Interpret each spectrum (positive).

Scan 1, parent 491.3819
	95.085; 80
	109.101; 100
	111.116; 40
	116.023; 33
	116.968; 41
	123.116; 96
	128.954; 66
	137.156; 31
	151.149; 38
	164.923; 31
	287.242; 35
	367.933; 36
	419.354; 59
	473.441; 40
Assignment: Ion formula probably C29H51N2O4+. RT = 40.8 min

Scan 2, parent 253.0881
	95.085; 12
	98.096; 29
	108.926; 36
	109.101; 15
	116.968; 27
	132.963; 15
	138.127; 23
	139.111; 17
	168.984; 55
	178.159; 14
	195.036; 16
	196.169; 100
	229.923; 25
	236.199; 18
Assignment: Fragments with one fitting formula: 139.111 C9H15O+, 109.101 C8H13+, 95.085 C7H11+. RT = 41.0 min

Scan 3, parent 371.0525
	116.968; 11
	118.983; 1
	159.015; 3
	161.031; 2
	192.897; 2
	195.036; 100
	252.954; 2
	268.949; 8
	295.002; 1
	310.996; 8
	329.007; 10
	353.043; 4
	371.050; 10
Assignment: Likely metal adduct ion. RT = 41.0 min

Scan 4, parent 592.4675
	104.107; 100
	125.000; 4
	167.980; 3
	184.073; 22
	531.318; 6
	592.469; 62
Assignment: Ion C32H67NO6P+, likely [M+H]+ of C32H66NO6P; structure open. Likely class: Glycerophospholipids. RT = 41.2 min.
Peak assignments: 104.107 = C5H14NO+; 184.073 = C5H15NO4P+; 592.469 = C32H67NO6P+ (precursor)

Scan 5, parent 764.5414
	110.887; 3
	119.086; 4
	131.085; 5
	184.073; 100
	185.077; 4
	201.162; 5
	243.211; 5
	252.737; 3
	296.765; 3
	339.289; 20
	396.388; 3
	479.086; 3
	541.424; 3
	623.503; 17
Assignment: Ion formula probably C40H79NO10P+. This scan alone may not settle the call. RT = 41.6 min.
Peak assignments: 131.085 = C10H11+; 184.073 = C5H15NO4P+; 243.211 = C18H27+; 339.289 = C21H39O3+

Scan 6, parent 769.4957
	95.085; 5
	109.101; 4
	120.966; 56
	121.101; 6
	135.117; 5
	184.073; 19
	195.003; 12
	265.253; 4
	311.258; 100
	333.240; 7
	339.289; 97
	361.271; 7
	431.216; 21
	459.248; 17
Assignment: Ion formula probably C40H75NaO10P+. Likely class: Glycerophospholipids. RT = 41.7 min.
Peak assignments: 95.085 = C7H11+; 109.101 = C8H13+; 121.101 = C9H13+; 135.117 = C10H15+; 184.073 = C9H12O4+•; 195.003 = C3H9NaO6P+; 265.253 = C18H33O+; 311.258 = C19H35O3+; 333.240 = C19H34NaO3+; 339.289 = C21H39O3+; 361.271 = C21H38NaO3+; 431.216 = C19H37NaO7P+; 459.248 = C21H41NaO7P+

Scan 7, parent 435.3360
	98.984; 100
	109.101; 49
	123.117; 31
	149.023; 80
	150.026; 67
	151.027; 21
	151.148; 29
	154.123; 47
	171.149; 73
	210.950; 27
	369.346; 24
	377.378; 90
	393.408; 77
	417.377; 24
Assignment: Fragments with one fitting formula: 171.149 C9H19N2O+, 154.123 C9H16NO+, 151.148 C11H19+, 123.117 C9H15+, 109.101 C8H13+. RT = 41.8 min

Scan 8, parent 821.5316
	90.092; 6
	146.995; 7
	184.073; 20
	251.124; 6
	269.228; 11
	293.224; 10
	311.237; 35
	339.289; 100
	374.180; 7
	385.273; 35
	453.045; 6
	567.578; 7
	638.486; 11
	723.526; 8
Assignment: Ion C46H78O10P+, likely [M+H]+ of C46H77O10P; structure open. Likely class: Glycerophospholipids. RT = 42.0 min.
Peak assignments: 184.073 = C9H12O4+•; 293.224 = C15H34O3P+; 311.237 = C22H31O+; 339.289 = C21H39O3+

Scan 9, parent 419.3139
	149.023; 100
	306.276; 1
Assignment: Ion C26H43O4+, likely [M+H]+ of C26H42O4; structure open. Likely class: Benzene and substituted derivatives. RT = 42.2 min.
Structure candidates for C26H42O4 [M+H]+, most likely first: Diisononyl phthalate, CC(C)CCCCCCOC(=O)c1ccccc1C(=O)OCCCCCCC(C)C (0.30); Octyl decyl phthalate, CCCCCCCCCCOC(=O)c1ccccc1C(=O)OCCCCCCCC (0.04); Dinonyl phthalate, CCCCCCCCCOC(=O)c1ccccc1C(=O)OCCCCCCCCC (0.03); not listed (0.63)
Peak assignments: 149.023 = C8H5O3+

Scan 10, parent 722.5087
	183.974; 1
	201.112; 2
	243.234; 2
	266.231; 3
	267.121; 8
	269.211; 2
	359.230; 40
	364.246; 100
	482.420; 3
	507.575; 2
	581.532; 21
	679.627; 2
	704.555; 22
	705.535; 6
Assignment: Composition C41H73NO7P+; not identified further. This scan alone may not settle the call. RT = 42.3 min

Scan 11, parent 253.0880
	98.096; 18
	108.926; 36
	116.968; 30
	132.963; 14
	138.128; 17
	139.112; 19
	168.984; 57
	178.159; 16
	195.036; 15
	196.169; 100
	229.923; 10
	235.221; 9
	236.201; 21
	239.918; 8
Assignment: Fragments with one fitting formula: 139.112 C9H15O+. RT = 42.3 min

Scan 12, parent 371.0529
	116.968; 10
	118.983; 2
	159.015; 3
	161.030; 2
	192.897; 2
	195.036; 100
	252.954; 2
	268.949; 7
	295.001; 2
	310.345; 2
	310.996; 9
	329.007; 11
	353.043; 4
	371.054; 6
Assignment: Likely metal adduct ion. RT = 42.3 min

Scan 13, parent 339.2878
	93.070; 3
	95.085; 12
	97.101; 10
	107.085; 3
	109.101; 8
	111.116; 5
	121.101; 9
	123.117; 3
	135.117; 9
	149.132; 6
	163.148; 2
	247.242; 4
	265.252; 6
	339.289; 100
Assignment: Ion C21H39O3+, likely [M+H-H2O]+ of C21H40O4; structure open. RT = 42.4 min.
Peak assignments: 93.070 = C7H9+; 95.085 = C7H11+; 97.101 = C7H13+; 107.085 = C8H11+; 109.101 = C8H13+; 111.116 = C8H15+; 121.101 = C9H13+; 123.117 = C9H15+; 135.117 = C10H15+; 149.132 = C11H17+; 163.148 = C12H19+; 247.242 = C18H31+ (C3H8O3 lost); 265.252 = C18H33O+ (C3H6O2 lost); 339.289 = C21H39O3+ (precursor)

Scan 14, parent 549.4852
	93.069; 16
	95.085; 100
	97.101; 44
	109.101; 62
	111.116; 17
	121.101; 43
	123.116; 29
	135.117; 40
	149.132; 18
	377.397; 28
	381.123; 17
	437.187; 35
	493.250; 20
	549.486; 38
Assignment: Ion C35H65O4+, likely [M+H-H2O]+ of C35H66O5; structure open. Likely class: Glycerolipids. RT = 42.6 min.
Peak assignments: 93.069 = C7H9+; 95.085 = C7H11+; 97.101 = C7H13+; 109.101 = C8H13+; 111.116 = C8H15+; 121.101 = C9H13+; 123.116 = C9H15+; 135.117 = C10H15+; 149.132 = C11H17+; 549.486 = C35H65O4+ (precursor)

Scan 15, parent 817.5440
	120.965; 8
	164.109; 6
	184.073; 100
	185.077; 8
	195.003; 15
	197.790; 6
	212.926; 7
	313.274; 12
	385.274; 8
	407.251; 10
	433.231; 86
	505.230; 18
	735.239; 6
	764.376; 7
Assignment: Tentatively the lipid PC 38:9 (C46H74NO8P, [M+NH4]+). This scan alone may not settle the call. RT = 42.6 min.
Peak assignments: 184.073 = C5H15NO4P+; 313.274 = C19H37O3+; 385.274 = C25H37O3+

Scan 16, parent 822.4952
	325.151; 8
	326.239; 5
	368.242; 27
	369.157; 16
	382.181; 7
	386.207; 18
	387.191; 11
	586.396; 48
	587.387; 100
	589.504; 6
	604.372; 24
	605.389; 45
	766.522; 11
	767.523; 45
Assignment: Ion formula probably C44H72NO13+. RT = 42.7 min.
Peak assignments: 368.242 = C20H34NO5+; 369.157 = C21H23NO5+•; 382.181 = C26H24NO2+; 386.207 = C23H30O5+•; 586.396 = C31H56NO9+; 605.389 = C31H57O11+

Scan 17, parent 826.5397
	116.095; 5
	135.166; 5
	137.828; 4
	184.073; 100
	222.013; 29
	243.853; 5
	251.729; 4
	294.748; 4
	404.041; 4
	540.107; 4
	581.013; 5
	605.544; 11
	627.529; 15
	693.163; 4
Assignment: Ion formula probably C41H81NO13P+. This ion alone may not settle the call. RT = 42.7 min.
Peak assignments: 184.073 = C5H15NO4P+

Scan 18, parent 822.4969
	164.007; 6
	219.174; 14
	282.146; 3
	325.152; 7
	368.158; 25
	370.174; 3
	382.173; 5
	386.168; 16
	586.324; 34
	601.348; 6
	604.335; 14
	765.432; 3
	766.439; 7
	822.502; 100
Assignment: Ion C48H69N3NaO7+, likely [M+Na]+ of C48H69N3O7; structure open. RT = 43.0 min.
Structure candidates for C48H69N3O7 [M+Na]+, most likely first: CC(C)(C)c1cc(Cn2c(=O)n(Cc3cc(C(C)(C)C)c(O)c(C(C)(C)C)c3)c(=O)n(Cc3cc(C(C)(C)C)c(O)c(C(C)(C)CO)c3)c2=O)cc(C(C)(C)C)c1O (in silico) (0.07); CC(C)(C)c1cc(Cn2c(=O)n(Cc3cc(C(C)(C)C)c(O)c(C(C)(C)C)c3)c(=O)n(C(O)c3cc(C(C)(C)C)c(O)c(C(C)(C)C)c3)c2=O)cc(C(C)(C)C)c1O (in silico) (0.04); CC(C)(C)c1cc(Cn2c(=O)n(Cc3cc(C(C)(C)C)c(O)c(C(C)(C)C)c3)c(=O)n(Cc3cc(C(C)(C)C)c(O)c(C(C)(C)C)c3O)c2=O)cc(C(C)(C)C)c1O (in silico) (0.04); not listed (0.85)
Peak assignments: 164.007 = C4H3N3NaO3+; 219.174 = C15H23O+; 282.146 = C16H21NNaO2+; 325.152 = C17H22N2NaO3+; 368.158 = C18H23N3NaO4+; 370.174 = C18H25N3NaO4+; 382.173 = C19H25N3NaO4+; 386.168 = C18H25N3NaO5+; 601.348 = C36H50NaO6+; 766.439 = C44H61N3NaO7+ (C4H8 lost); 822.502 = C48H69N3NaO7+ (precursor)

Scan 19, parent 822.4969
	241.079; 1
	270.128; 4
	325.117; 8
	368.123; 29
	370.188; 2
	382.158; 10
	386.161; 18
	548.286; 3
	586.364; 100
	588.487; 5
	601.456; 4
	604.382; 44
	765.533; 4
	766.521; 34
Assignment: Ion C48H69N3NaO7+, likely [M+Na]+ of C48H69N3O7; structure open. This scan alone may not settle the call. RT = 43.0 min.
Structure candidates for C48H69N3O7 [M+Na]+, most likely first: CC(C)(C)c1cc(Cn2c(=O)n(Cc3cc(C(C)(C)C)c(O)c(C(C)(C)C)c3)c(=O)n(Cc3cc(C(C)(C)C)c(O)c(C(C)(C)CO)c3)c2=O)cc(C(C)(C)C)c1O (in silico) (0.05); CC(C)(C)c1cc(Cn2c(=O)n(Cc3cc(C(C)(C)C)c(O)c(C(C)(C)C)c3)c(=O)n(C(O)c3cc(C(C)(C)C)c(O)c(C(C)(C)C)c3)c2=O)cc(C(C)(C)C)c1O (in silico) (0.03); CC(C)(C)c1cc(Cn2c(=O)n(Cc3cc(C(C)(C)C)c(O)c(C(C)(C)C)c3)c(=O)n(Cc3cc(C(C)(C)C)c(O)c(C(C)(C)C)c3O)c2=O)cc(C(C)(C)C)c1O (in silico) (0.03); not listed (0.89)
Peak assignments: 604.382 = C35H53N2NaO5+•

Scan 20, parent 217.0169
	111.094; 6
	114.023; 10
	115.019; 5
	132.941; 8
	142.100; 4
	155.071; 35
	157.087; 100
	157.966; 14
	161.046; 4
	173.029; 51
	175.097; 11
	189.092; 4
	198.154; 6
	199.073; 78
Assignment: Losses from the precursor: CO2 to 173.029. RT = 43.0 min

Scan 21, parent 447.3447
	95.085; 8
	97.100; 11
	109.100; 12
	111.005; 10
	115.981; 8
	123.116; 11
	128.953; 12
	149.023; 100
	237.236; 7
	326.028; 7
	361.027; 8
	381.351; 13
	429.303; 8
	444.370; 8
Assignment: Ion C28H47O4+, likely [M+H]+ of C28H46O4; structure open. Likely class: Benzene and substituted derivatives. RT = 43.1 min.
Structure candidates for C28H46O4 [M+H]+, most likely first: Didecyl phthalate, CCCCCCCCCCOC(=O)c1ccccc1C(=O)OCCCCCCCCCC (0.10); bis(2-propylheptyl) benzene-1,2-dicarboxylate, CCCCCC(CCC)COC(=O)c1ccccc1C(=O)OCC(CCC)CCCCC (0.06); not listed (0.84)
Peak assignments: 95.085 = C7H11+; 109.100 = C8H13+; 123.116 = C9H15+; 149.023 = C8H5O3+

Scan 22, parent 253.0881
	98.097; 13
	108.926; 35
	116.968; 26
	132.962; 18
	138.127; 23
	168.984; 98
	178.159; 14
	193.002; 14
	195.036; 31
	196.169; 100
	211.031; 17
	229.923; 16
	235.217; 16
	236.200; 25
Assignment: No confident match or formula. RT = 43.2 min

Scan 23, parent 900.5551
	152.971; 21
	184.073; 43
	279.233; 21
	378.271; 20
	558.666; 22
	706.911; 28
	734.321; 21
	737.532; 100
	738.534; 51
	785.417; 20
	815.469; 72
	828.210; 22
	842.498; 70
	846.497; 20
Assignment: Ion formula probably C47H83NO13P+. RT = 43.2 min

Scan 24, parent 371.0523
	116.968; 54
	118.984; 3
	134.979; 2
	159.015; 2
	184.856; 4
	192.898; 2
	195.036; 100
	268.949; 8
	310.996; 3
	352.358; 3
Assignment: Likely metal adduct ion. RT = 43.3 min

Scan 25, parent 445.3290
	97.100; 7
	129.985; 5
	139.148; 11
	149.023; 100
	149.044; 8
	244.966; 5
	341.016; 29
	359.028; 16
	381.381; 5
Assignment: Ion C28H45O4+, likely [M+H]+ of C28H44O4; structure open. RT = 43.3 min.
Structure candidates for C28H44O4 [M+H]+, most likely first: CCCCCCC=CCCOC(=O)c1ccccc1C(=O)OCCCCCCCCCC (in silico) (0.11); not listed (0.89)
Peak assignments: 97.100 = C7H13+; 139.148 = C10H19+; 149.023 = C8H5O3+

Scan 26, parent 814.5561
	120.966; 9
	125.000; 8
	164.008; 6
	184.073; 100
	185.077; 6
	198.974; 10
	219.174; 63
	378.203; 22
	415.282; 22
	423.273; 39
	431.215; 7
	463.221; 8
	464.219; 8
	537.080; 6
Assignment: Ion formula probably C44H81NO10P+. Likely class: Glycerophospholipids. RT = 43.6 min.
Structure candidates, most likely first: p-isopgf2-pc, CCCCCCCCCCCCCCCC(=O)OCC(COP(=O)([O-])OCC[N+](C)(C)C)OC(=O)CCCC=CCC1C(O)CC(O)C1C=CC(O)CCCCC as [M+H-H2O]+ (0.04); CCCCCCCCCCCCCCC=COCC(COP(=O)([O-])OCC[N+](C)(C)C)OC(=O)CCCC=CCC1C(O)CC(=O)C1C=CC(O)CCCCC as [M+H]+ (0.04); CCCCCCCCCCCCCCC=COCC(COP(=O)([O-])OCC[N+](C)(C)C)OC(=O)CCCC=CCC1C(=O)CC(O)C1C=CC(O)CCCCC as [M+H]+ (0.03); not listed (0.89)
Peak assignments: 125.000 = C2H6O4P+; 184.073 = C5H15NO4P+; 219.174 = C15H23O+; 378.203 = C17H33NO6P+; 423.273 = C24H39O6+

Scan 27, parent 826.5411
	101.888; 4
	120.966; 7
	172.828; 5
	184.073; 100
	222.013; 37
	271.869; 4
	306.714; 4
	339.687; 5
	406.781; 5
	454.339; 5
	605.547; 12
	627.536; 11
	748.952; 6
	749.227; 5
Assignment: Ion formula probably C41H81NO13P+. This ion alone may not settle the call. RT = 43.7 min.
Peak assignments: 184.073 = C5H15NO4P+

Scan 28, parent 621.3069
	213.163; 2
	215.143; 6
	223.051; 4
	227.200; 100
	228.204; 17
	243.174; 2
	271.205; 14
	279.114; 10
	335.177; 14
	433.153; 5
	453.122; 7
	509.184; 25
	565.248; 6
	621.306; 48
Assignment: Ion formula probably C33H51O7P2+. This spectrum alone may not be enough to confirm it. RT = 43.9 min.
Peak assignments: 215.143 = C15H19O+; 223.051 = C11H12O3P+; 227.200 = C14H27O2+; 271.205 = C19H27O+; 279.114 = C15H20O3P+; 335.177 = C19H28O3P+; 433.153 = C19H31O7P2+; 453.122 = C21H27O7P2+; 509.184 = C25H35O7P2+; 565.248 = C29H43O7P2+ (C4H8 lost); 621.306 = C33H51O7P2+ (precursor)

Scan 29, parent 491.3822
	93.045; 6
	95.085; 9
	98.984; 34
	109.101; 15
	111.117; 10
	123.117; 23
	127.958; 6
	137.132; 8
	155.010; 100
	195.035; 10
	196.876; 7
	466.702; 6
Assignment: Ion formula probably C29H51N2O4+. This scan alone may not settle the call. RT = 43.9 min

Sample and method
Sample origin: Homo sapiens
Mass spectrometer: LTQ Orbitrap Velos
Preparation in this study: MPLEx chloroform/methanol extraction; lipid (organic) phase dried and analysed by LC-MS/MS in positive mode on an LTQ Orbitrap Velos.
Time: 12 hours
Method: lipidomics, positive mode
Treatment: icMERS-CoV infection
Material: Calu-3 2B4 cells
Data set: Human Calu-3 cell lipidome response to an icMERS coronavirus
